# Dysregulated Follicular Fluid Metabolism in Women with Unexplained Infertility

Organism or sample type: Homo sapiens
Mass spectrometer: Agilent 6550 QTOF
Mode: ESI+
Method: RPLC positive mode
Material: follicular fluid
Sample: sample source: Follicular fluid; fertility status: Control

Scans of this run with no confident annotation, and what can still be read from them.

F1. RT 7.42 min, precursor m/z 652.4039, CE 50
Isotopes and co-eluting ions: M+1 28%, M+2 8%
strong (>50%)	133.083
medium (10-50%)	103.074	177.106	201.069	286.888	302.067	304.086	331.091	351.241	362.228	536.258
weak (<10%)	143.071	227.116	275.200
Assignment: Tentative composition C28H62NO15+. This scan alone may not settle the call. Much of the strong signal is not assigned to this ion.

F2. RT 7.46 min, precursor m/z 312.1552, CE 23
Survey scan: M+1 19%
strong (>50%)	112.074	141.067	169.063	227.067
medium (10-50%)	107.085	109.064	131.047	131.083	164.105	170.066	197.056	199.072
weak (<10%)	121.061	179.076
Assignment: Tentative composition C19H22NO3+. This scan alone may not settle the call. Much of the strong signal is not assigned to this ion.

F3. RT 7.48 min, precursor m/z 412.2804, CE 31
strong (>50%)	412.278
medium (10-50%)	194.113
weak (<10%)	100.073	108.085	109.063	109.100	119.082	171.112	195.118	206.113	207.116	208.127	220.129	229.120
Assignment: Low-mass fragments fit 109.100 C8H13+. Formula: undetermined. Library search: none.

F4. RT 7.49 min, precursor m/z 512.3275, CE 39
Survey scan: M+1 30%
strong (>50%)	104.105 [C5H14NO+]	184.071 [C5H15NO4P+]
medium (10-50%)	110.031	124.998 [C2H6O4P+]	455.310 [C22H48O7P+ loss of C2H3NO]
weak (<10%)	102.088	105.030	105.107	119.082	128.102	143.084	209.113	225.085	510.227
Assignment: Tentatively the lipid LPC 16:0;O (C24H50NO8P, [M+H]+). This scan alone may not settle the call. (p = 0.78)

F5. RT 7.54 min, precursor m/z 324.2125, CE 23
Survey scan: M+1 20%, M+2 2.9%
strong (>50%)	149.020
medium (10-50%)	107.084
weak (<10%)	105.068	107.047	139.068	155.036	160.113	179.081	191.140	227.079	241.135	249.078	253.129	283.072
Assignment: Ion formula C18H30NO4+; adduct and structure open. This scan alone may not settle the call. Much of the strong signal is not assigned to this ion.

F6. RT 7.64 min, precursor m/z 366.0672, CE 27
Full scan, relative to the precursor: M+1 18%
strong (>50%)	122.058 [C7H8NO+]	152.068 [C8H10NO2+]	366.066 [C16H14F2N3O3S+ precursor]
medium (10-50%)	184.039 [C8H7FNO3+]	185.048 [C11H6FN2+]	318.066 [C15H10F2N3O3+ loss of CH4S]
weak (<10%)	109.104	153.071	197.059	287.160	293.068	307.087 [C15H13F2N2O3+ loss of CHNS]	333.033	336.016
Assignment: Ion formula C16H14F2N3O3S+; adduct and structure open. Class: Benzimidazoles. (p = 0.95).
Structure candidates for C16H15F2N3O4S [M+H-H2O]+, most likely first: 0.30 Pantoprazole, COc1ccnc(CS(=O)c2nc3cc(OC(F)F)ccc3[nH]2)c1OC; 0.70 something else

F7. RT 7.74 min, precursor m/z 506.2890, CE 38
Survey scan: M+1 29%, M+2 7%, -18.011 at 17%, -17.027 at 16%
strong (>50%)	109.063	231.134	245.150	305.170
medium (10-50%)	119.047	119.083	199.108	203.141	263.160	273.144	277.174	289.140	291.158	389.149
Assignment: Formula: undetermined. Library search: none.

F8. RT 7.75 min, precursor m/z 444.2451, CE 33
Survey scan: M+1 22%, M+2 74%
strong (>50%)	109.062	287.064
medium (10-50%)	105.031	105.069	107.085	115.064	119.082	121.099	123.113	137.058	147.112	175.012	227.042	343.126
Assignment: Low-mass fragments fit 121.099 C9H13+, 107.085 C8H11+, 105.069 C8H9+. Formula: undetermined. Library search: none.

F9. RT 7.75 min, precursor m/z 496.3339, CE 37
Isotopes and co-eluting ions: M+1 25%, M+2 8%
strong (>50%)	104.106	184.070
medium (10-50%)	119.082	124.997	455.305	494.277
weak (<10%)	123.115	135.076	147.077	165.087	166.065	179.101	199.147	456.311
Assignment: Ion formula C24H51NO7P+; adduct and structure open. This scan alone may not settle the call.

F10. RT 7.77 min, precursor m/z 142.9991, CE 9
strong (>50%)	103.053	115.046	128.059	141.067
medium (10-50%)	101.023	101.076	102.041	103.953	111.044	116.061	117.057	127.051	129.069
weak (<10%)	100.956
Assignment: Formula: undetermined. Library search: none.

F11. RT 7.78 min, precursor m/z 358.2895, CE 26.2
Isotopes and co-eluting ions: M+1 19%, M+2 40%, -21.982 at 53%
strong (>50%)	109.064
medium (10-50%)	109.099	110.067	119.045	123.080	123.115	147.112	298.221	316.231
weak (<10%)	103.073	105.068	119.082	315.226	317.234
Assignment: Low-mass fragments fit 123.080 C8H11O+, 109.099 C8H13+. Formula: undetermined. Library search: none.

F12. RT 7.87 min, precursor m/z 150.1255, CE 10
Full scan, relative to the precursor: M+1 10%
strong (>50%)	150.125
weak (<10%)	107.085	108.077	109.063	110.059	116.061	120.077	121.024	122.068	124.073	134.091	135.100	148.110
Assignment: Low-mass fragments fit 148.110 C10H14N+, 135.100 C6H15O3+. Formula: undetermined. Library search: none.

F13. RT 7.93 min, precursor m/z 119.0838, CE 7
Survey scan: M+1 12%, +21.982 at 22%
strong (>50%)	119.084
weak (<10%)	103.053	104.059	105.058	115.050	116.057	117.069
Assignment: Low-mass fragments fit 117.069 C9H9+, 103.053 C8H7+. Formula: undetermined. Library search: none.

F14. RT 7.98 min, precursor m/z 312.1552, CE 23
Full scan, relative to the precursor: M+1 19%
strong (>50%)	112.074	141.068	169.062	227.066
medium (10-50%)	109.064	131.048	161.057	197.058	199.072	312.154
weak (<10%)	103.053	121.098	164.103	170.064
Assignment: Tentative composition C19H22NO3+. This scan alone may not settle the call. Much of the strong signal is not assigned to this ion.

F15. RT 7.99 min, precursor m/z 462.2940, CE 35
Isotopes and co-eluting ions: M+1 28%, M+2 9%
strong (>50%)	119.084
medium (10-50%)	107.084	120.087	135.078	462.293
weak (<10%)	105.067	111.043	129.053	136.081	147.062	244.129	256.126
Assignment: Low-mass fragments fit 119.084 C9H11+, 107.084 C8H11+. Formula: undetermined. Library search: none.

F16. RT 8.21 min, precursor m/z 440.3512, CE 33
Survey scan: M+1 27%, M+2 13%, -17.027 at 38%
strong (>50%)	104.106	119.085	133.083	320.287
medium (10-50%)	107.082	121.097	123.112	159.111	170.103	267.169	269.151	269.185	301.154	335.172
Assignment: Tentative composition C29H46NO2+. This scan alone may not settle the call. Much of the strong signal is not assigned to this ion.

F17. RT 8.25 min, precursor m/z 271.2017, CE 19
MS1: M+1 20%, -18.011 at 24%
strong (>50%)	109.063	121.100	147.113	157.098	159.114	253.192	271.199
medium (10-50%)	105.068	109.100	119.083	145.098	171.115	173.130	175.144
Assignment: Mass differences fit H2O to 253.192. Low-mass fragments fit 171.115 C13H15+, 121.100 C9H13+, 109.100 C8H13+. Tentative formulas, best first: C17H28NaO+, score 0.35. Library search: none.

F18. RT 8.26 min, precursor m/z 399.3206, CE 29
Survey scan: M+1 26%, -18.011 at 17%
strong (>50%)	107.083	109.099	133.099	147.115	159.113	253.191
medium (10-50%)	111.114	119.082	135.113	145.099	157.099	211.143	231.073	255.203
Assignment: Tentative composition C27H43O2+. The call may need more than this one scan. Much of the strong signal is not assigned to this ion.

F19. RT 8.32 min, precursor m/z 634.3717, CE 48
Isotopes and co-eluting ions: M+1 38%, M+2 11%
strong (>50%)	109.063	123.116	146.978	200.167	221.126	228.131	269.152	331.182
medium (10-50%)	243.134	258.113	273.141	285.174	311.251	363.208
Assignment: Low-mass fragments fit 123.116 C9H15+. Formula: undetermined. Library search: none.

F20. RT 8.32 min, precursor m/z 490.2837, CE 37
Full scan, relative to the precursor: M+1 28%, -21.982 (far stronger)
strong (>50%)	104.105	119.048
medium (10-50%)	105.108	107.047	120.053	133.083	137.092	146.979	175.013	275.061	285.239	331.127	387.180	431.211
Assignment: Tentative composition C22H46NNaO7P+. This scan alone may not settle the call.

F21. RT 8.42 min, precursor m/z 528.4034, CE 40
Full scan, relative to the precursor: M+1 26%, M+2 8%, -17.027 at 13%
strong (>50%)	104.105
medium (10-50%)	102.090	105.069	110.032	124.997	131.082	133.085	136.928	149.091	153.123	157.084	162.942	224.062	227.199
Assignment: Low-mass fragments fit 149.091 C5H13N2O3+, 105.069 C8H9+, 104.105 C5H14NO+. Formula: undetermined. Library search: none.

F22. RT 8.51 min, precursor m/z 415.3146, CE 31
strong (>50%)	119.084 [C9H11+]
medium (10-50%)	107.084 [C8H11+]	109.063 [C7H9O+]
weak (<10%)	105.068	109.101	110.066	120.088	121.063	121.099	135.115	147.114	149.129	159.113	173.129
Assignment: C27H43O3+; most likely C27H42O3 as [M+H]+. No structure assigned. (p = 0.83) The spectrum may be mixed.
Structure candidates for C27H42O3 [M+H]+, most likely first: 0.15 Smilagenone, CC1CCC2(OC1)OC1CC3C4CCC5CC(=O)CCC5(C)C4CCC3(C)C1C2C; 0.04 CC1CCC2(OC1)OC1CC3C4CCC5CCCCC5(C)C4C(=O)CC3(C)C1C2C; 0.81 something else

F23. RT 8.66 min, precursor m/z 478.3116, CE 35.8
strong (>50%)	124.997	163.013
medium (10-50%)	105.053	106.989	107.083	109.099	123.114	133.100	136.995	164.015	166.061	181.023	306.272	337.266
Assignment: Low-mass fragments fit 133.100 C10H13+, 105.053 C4H9O3+. Formula: undetermined. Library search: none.

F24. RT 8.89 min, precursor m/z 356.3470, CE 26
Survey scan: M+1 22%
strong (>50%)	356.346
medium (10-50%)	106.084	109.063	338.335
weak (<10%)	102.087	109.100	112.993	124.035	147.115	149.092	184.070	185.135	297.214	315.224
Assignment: Mass differences fit H2O to 338.335. Low-mass fragments fit 109.100 C8H13+. Formula: undetermined. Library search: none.

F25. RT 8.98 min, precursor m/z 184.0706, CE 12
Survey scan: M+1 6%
strong (>50%)	124.998 [C2H6O4P+ loss of C3H9N]	184.071 [C5H15NO4P+ precursor]
weak (<10%)	105.107	126.005	142.996	166.060
Assignment: Ion formula C5H15NO4P+; adduct and structure open. (p = 1.00)

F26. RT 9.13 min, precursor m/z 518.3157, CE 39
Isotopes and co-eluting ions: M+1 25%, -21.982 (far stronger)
strong (>50%)	104.106 [C5H14NO+]
medium (10-50%)	146.979	313.268	459.241
weak (<10%)	101.056	103.035	105.107	113.129	183.844	194.035	257.237	290.931	314.275	460.247
Assignment: Probably LPC 16:0, C24H50NO7P, as [M+Na]+. This scan alone may not settle the call. (p = 0.82)

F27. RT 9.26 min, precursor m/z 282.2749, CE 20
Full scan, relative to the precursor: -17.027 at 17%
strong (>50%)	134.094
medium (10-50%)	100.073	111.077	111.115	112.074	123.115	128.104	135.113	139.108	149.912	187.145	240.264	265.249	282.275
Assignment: Mass differences fit NH3 to 265.249, C2H2O to 240.264. Formula: undetermined. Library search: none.

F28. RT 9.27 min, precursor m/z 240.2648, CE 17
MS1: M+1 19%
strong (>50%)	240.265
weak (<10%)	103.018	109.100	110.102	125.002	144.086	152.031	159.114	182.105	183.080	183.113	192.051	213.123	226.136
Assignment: Formula: undetermined. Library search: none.

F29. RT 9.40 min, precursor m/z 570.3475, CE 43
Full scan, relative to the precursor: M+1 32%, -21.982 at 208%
strong (>50%)	104.105 [C5H14NO+]	184.071 [C9H12O4+•]
medium (10-50%)	124.998
weak (<10%)	105.068	105.108	117.067	133.089	146.979	162.944	166.059	181.022	227.196	258.102	458.396
Assignment: Tentative composition C30H53NO7P+. (p = 0.62)
